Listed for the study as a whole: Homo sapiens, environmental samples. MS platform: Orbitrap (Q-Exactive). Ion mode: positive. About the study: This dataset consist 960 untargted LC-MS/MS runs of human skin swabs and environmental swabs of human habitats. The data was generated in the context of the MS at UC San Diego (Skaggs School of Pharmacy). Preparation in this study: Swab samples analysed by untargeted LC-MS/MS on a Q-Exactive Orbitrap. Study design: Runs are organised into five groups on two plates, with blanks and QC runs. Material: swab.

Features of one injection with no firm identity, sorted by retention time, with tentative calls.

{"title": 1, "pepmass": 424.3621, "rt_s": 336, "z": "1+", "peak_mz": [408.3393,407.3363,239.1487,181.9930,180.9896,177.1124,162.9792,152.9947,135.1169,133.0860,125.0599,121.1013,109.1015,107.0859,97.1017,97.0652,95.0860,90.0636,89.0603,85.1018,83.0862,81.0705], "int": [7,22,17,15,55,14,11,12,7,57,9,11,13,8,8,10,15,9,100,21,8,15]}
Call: Tentatively Laureth-5, CCCCCCCCCCCCOCCOCCOCCOCCOCCO or a related isomer (C22H46O6, [M+NH4]+). Class: Organooxygen compounds.
Chance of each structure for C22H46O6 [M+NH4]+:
  Laureth-5, CCCCCCCCCCCCOCCOCCOCCOCCOCCO 0.56
  other 0.44
Peak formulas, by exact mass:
  407.3363 = C22H47O6+ (loss of NH3)
  239.1487 = C10H23O6+
  135.1169 = C10H15+
  125.0599 = C7H9O2+
  121.1013 = C9H13+
  109.1015 = C8H13+
  107.0859 = C8H11+
  97.1017 = C7H13+
  97.0652 = C6H9O+
  95.0860 = C7H11+
  85.1018 = C6H13+
  83.0862 = C6H11+
  81.0705 = C6H9+

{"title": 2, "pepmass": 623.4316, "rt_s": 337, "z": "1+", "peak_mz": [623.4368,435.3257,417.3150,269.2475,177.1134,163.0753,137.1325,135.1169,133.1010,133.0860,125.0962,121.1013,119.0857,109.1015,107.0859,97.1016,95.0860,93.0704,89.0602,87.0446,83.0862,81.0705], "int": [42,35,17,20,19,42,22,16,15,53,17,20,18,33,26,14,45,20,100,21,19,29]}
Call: Tentative composition C39H59O6+. A better scan would help confirm this.
Peak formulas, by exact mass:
  623.4368 = C39H59O6+ precursor
  435.3257 = C30H43O2+
  417.3150 = C30H41O+
  269.2475 = C17H33O2+
  163.0753 = C10H11O2+
  137.1325 = C10H17+
  135.1169 = C10H15+
  133.1010 = C10H13+
  121.1013 = C9H13+
  119.0857 = C9H11+
  109.1015 = C8H13+
  107.0859 = C8H11+
  97.1016 = C7H13+
  95.0860 = C7H11+
  93.0704 = C7H9+
  87.0446 = C4H7O2+
  83.0862 = C6H11+
  81.0705 = C6H9+

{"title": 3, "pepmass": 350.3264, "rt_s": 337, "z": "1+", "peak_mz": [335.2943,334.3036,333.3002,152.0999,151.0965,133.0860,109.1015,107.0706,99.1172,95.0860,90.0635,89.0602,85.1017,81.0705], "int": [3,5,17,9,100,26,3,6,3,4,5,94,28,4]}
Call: Tentatively 2-[2-(2-tridecoxyethoxy)ethoxy]ethanol, CCCCCCCCCCCCCOCCOCCOCCO or a related isomer (C19H40O4, [M+NH4]+). Class: Organooxygen compounds.
Chance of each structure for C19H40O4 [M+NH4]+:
  2-[2-(2-tridecoxyethoxy)ethoxy]ethanol, CCCCCCCCCCCCCOCCOCCOCCO 0.56
  2-[2-[2-(11-methyldodecoxy)ethoxy]ethoxy]ethanol, CC(C)CCCCCCCCCCOCCOCCOCCO 0.07
  other 0.37
Peak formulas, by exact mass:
  333.3002 = C19H41O4+ (loss of NH3)
  151.0965 = C6H15O4+
  107.0706 = C4H11O3+
  95.0860 = C7H11+
  85.1017 = C6H13+

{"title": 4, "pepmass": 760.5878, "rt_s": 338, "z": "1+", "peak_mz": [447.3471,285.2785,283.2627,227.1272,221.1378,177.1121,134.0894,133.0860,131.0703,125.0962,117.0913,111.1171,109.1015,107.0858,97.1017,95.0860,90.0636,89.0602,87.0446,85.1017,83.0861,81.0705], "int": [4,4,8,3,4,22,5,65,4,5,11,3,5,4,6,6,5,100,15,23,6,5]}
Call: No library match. No confident formula. Small ions: 133.0860 C6H13O3+, 117.0913 C6H13O2+, 97.1017 C7H13+, 95.0860 C7H11+, 89.0602 C4H9O2+, 87.0446 C4H7O2+, 85.1017 C6H13+, 83.0861 C6H11+.

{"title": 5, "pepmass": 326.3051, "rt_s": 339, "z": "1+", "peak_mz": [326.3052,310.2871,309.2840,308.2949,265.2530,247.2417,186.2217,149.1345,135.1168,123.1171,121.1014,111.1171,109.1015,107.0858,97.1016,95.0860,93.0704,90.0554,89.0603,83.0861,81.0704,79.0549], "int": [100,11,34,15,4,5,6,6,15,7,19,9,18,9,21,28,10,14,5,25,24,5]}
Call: Ion formula C20H40NO2+; adduct and structure open.
Peak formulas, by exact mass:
  326.3052 = C20H40NO2+ precursor
  308.2949 = C20H38NO+ (loss of H2O)
  265.2530 = C18H33O+ (loss of C2H7NO)
  247.2417 = C18H31+ (loss of C2H9NO2)
  186.2217 = C12H28N+
  135.1168 = C10H15+
  123.1171 = C9H15+
  121.1014 = C9H13+
  111.1171 = C8H15+
  109.1015 = C8H13+
  107.0858 = C8H11+
  97.1016 = C7H13+
  95.0860 = C7H11+
  93.0704 = C7H9+
  90.0554 = C3H8NO2+
  83.0861 = C6H11+
  81.0704 = C6H9+
  79.0549 = C6H7+

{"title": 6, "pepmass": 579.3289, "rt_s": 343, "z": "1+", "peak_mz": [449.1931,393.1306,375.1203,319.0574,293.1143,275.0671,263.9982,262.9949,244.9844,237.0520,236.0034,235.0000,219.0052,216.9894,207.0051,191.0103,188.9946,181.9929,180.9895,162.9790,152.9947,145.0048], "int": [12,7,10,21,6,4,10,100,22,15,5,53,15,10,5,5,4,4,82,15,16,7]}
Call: Likely formula C28H51O10P ([M+H]+, ion C28H52O10P+).
Chance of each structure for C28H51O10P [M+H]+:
  CCCCOC(=O)CC(C(=O)OCCCC)P(=O)(OCCCC)C(CC(=O)OCCCC)C(=O)OCCCC (in silico) 0.18
  other 0.82
Peak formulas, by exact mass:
  449.1931 = C20H34O9P+
  393.1306 = C16H26O9P+
  293.1143 = C12H22O6P+
  262.9949 = C8H8O8P+
  244.9844 = C8H6O7P+
  237.0520 = C8H14O6P+
  235.0000 = C7H8O7P+
  219.0052 = C7H8O6P+
  216.9894 = C7H6O6P+
  207.0051 = C6H8O6P+
  191.0103 = C6H8O5P+
  188.9946 = C6H6O5P+
  180.9895 = C4H6O6P+
  162.9790 = C4H4O5P+
  152.9947 = C3H6O5P+
  145.0048 = C5H6O3P+

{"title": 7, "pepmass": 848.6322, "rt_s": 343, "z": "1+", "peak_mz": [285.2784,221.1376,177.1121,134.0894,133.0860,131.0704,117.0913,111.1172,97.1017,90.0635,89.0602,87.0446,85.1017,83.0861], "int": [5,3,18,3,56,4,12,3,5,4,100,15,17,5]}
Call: Likely formula C42H86O15 ([M+NH4]+, ion C42H90NO15+).
Chance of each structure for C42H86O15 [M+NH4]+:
  CCCCCCCCCCCCCCOCCOCCOCCOCCOCCOCCOCCOCCOCCOCCOCCOCCOCCOCCO 0.47
  other 0.53
Peak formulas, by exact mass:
  285.2784 = C18H37O2+
  177.1121 = C8H17O4+
  133.0860 = C6H13O3+
  131.0704 = C6H11O3+
  117.0913 = C6H13O2+
  97.1017 = C7H13+
  89.0602 = C4H9O2+
  87.0446 = C4H7O2+
  85.1017 = C6H13+
  83.0861 = C6H11+

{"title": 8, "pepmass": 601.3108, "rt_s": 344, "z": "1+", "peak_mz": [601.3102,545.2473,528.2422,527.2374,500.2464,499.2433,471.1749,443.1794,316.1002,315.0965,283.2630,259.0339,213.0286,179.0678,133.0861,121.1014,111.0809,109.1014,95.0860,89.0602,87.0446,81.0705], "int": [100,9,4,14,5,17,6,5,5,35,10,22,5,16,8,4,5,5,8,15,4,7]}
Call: Likely formula C28H51O10P ([M+Na]+, ion C28H51NaO10P+). A better scan would help confirm this.
Peak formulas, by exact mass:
  601.3102 = C28H51NaO10P+ precursor
  527.2374 = C24H41NaO9P+ (loss of C4H10O)
  499.2433 = C23H41NaO8P+
  471.1749 = C20H33NaO9P+
  315.0965 = C12H21NaO6P+
  283.2630 = C18H35O2+
  259.0339 = C8H13NaO6P+
  213.0286 = C7H11NaO4P+
  179.0678 = C8H12NaO3+
  133.0861 = C6H13O3+
  121.1014 = C9H13+
  111.0809 = C7H11O+
  109.1014 = C8H13+
  95.0860 = C7H11+
  89.0602 = C4H9O2+
  87.0446 = C4H7O2+
  81.0705 = C6H9+

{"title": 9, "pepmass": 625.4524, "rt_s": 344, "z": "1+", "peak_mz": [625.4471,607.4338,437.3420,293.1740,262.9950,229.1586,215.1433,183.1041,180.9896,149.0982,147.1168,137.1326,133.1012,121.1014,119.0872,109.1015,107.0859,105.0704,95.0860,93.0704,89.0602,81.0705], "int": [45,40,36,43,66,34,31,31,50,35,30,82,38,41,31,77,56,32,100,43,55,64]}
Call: Tentative composition C32H65O11+. Another ion of the same compound would help confirm this.
Peak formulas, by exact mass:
  625.4471 = C32H65O11+ precursor
  229.1586 = C16H21O+
  215.1433 = C15H19O+
  147.1168 = C11H15+
  137.1326 = C10H17+
  133.1012 = C10H13+
  121.1014 = C9H13+
  109.1015 = C8H13+
  107.0859 = C8H11+
  105.0704 = C8H9+
  95.0860 = C7H11+
  93.0704 = C7H9+
  89.0602 = C4H9O2+
  81.0705 = C6H9+

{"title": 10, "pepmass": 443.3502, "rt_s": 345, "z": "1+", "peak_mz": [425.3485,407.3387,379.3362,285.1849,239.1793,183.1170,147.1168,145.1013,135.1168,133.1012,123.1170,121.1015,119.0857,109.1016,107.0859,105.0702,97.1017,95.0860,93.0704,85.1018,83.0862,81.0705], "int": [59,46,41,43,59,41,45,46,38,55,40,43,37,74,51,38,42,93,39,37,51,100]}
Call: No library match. No confident formula. Small ions: 147.1168 C11H15+, 145.1013 C11H13+, 135.1168 C10H15+, 133.1012 C10H13+, 123.1170 C9H15+, 121.1015 C9H13+, 119.0857 C9H11+, 109.1016 C8H13+, 107.0859 C8H11+, 105.0702 C8H9+, 97.1017 C7H13+, 95.0860 C7H11+, 93.0704 C7H9+, 85.1018 C6H13+, 83.0862 C6H11+, 81.0705 C6H9+.

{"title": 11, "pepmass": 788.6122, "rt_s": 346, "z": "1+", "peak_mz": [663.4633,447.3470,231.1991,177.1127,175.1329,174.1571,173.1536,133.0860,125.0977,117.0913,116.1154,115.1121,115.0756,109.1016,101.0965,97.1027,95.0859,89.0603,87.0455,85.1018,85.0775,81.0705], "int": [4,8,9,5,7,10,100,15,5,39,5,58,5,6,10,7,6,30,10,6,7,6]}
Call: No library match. No confident formula. Small ions: 173.1536 C10H21O2+, 133.0860 C6H13O3+, 117.0913 C6H13O2+, 115.1121 C7H15O+, 115.0756 C6H11O2+, 109.1016 C8H13+, 101.0965 C6H13O+, 95.0859 C7H11+, 89.0603 C4H9O2+, 85.1018 C6H13+, 81.0705 C6H9+.

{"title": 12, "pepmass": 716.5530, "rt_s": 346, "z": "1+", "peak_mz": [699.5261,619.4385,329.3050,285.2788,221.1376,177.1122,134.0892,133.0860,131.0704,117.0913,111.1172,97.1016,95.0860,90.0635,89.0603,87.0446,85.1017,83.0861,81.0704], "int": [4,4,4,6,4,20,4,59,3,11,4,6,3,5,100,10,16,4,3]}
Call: Tentatively CCCCCCCCCCCCCCOCCOCCOCCOCCOCCOCCOCCOCCOCCOCCOCCO or a related isomer (C36H74O12, [M+NH4]+).
Chance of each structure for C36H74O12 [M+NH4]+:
  CCCCCCCCCCCCCCOCCOCCOCCOCCOCCOCCOCCOCCOCCOCCOCCO 0.51
  other 0.49
Peak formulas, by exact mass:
  285.2788 = C18H37O2+
  177.1122 = C8H17O4+
  133.0860 = C6H13O3+
  117.0913 = C6H13O2+
  97.1016 = C7H13+
  89.0603 = C4H9O2+
  87.0446 = C4H7O2+
  85.1017 = C6H13+
  83.0861 = C6H11+

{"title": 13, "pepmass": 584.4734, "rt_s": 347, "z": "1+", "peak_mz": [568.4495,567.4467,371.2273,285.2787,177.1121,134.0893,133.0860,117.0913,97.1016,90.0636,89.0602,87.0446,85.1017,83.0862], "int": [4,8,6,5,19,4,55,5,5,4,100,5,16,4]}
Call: Tentatively CCCCCCCCCCCCCCOCCOCCOCCOCCOCCOCCOCCOCCO or a related isomer (C30H62O9, [M+NH4]+). Class: Organooxygen compounds.
Chance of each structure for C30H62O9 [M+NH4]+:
  CCCCCCCCCCCCCCOCCOCCOCCOCCOCCOCCOCCOCCO 0.65
  other 0.35
Peak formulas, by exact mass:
  567.4467 = C30H63O9+ (loss of NH3)
  371.2273 = C16H35O9+
  285.2787 = C18H37O2+
  177.1121 = C8H17O4+
  133.0860 = C6H13O3+
  117.0913 = C6H13O2+
  97.1016 = C7H13+
  89.0602 = C4H9O2+
  87.0446 = C4H7O2+
  85.1017 = C6H13+

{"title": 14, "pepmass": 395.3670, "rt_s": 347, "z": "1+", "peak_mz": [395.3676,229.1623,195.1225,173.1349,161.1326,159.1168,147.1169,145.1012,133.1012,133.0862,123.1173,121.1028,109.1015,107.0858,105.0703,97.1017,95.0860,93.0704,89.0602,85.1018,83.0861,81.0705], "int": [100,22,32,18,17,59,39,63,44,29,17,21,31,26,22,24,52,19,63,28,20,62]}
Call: Likely formula C29H50O2 ([M+H-2H2O]+, ion C29H47+).
Peak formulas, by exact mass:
  395.3676 = C29H47+ precursor
  161.1326 = C12H17+
  159.1168 = C12H15+
  147.1169 = C11H15+
  145.1012 = C11H13+
  133.1012 = C10H13+
  123.1173 = C9H15+
  109.1015 = C8H13+
  107.0858 = C8H11+
  105.0703 = C8H9+
  97.1017 = C7H13+
  95.0860 = C7H11+
  93.0704 = C7H9+
  85.1018 = C6H13+
  83.0861 = C6H11+
  81.0705 = C6H9+

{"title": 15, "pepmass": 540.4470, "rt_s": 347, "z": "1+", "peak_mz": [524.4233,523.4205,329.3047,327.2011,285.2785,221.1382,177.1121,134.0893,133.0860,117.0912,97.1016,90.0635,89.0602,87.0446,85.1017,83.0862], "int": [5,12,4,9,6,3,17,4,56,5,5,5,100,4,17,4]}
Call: Tentatively CCCCCCCCCCCCCCOCCOCCOCCOCCOCCOCCOCCO or a related isomer (C28H58O8, [M+NH4]+).
Chance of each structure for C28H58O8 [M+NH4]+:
  CCCCCCCCCCCCCCOCCOCCOCCOCCOCCOCCOCCO 0.53
  other 0.47
Peak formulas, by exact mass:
  523.4205 = C28H59O8+ (loss of NH3)
  327.2011 = C14H31O8+
  285.2785 = C18H37O2+
  117.0912 = C6H13O2+
  97.1016 = C7H13+
  85.1017 = C6H13+
  83.0862 = C6H11+
